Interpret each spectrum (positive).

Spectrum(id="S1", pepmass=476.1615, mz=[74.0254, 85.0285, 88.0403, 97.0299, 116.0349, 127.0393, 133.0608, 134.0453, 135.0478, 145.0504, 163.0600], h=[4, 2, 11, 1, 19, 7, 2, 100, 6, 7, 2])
Fragments with one fitting formula: 116.0349 C4H6NO3+, 88.0403 C3H6NO2+. Observed at 0.3 min.

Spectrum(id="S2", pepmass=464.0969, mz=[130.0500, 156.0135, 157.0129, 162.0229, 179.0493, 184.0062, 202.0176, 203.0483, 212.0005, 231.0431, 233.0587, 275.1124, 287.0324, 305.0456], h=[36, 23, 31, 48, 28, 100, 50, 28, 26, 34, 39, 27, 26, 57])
Fragments with one fitting formula: 130.0500 C5H8NO3+. Observed at 0.4 min.

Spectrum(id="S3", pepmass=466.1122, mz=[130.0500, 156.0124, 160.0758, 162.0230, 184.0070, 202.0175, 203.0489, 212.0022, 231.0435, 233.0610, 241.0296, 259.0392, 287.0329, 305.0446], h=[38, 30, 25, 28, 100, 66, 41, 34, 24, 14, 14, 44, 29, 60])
Fragments with one fitting formula: 130.0500 C5H8NO3+. Observed at 0.4 min.

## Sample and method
Source given for the study: food metagenome
Instrument: maXis
Method: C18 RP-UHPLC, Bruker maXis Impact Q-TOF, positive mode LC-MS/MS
Material: food and beverage
Extract: ethanol
Data set: Global Foodomics dataset 3500
Tags: food
